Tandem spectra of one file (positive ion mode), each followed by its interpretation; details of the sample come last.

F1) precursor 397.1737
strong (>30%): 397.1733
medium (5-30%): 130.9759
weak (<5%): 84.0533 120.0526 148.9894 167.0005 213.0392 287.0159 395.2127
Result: Ion formula probably C20H26N2NaO5+. This scan alone may not settle the call. RT 4.6 min.

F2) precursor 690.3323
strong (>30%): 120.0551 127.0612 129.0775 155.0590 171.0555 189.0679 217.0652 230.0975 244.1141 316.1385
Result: Not annotated. RT 2.6 min.

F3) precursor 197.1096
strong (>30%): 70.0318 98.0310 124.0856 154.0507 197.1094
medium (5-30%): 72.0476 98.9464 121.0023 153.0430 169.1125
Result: Not annotated. RT 4.6 min.

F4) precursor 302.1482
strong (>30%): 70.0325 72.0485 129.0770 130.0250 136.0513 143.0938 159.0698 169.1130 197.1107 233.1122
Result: No annotation. RT 2.5 min.

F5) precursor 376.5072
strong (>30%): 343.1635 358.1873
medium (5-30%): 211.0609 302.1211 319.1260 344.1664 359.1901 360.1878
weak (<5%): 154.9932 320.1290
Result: Reads as inorganic or metal-containing ion. This scan alone may not settle the call. Confidence 0.78. RT 4.6 min.

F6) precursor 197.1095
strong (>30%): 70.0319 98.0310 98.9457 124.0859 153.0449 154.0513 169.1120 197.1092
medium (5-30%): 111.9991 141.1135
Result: No annotation. RT 3.9 min.

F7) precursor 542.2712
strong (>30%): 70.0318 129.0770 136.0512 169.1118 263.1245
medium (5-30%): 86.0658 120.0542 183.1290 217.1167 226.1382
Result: Unassigned. RT 3.2 min.

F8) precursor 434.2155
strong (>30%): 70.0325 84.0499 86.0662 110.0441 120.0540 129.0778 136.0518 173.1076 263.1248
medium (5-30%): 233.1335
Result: Fragments with one fitting formula: 173.1076 C11H13N2+. RT 2.8 min.

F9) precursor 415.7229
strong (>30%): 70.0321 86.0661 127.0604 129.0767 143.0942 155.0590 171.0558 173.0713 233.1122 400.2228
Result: Unknown. RT 2.4 min.

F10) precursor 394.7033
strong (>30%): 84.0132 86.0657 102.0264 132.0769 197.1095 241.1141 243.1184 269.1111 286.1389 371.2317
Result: No confident match or formula. RT 2.7 min.

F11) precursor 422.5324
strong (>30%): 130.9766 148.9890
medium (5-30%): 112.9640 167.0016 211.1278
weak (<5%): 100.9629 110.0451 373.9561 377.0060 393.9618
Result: Reads as inorganic or metal-containing ion. Confidence 0.80. RT 4.0 min.

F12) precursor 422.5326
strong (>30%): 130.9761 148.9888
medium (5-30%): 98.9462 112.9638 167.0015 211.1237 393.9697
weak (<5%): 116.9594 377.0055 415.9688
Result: Reads as inorganic or metal-containing ion. Confidence 0.80. RT 4.7 min.

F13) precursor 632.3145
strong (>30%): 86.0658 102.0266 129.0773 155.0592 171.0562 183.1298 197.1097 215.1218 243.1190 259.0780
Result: Unassigned. RT 2.8 min.

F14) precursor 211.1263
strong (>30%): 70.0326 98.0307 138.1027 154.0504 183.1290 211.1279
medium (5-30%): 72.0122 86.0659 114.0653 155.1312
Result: Not annotated. RT 4.5 min.

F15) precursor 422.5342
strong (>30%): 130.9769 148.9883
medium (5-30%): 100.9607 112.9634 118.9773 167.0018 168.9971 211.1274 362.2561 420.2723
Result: Reads as inorganic or metal-containing ion. Confidence 0.80. RT 5.4 min.

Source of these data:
Organism: Propionibacterium sp.
Acquired on: impact HD
Study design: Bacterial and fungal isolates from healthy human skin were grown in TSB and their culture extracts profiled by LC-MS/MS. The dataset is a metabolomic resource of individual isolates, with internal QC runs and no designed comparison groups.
Extract: SPE HLB, 100% MeOH elution
Medium: TSB
Material: culture extract of skin isolate
Setting: human skin isolate
Data set: Human Skin Microbiome Isolates
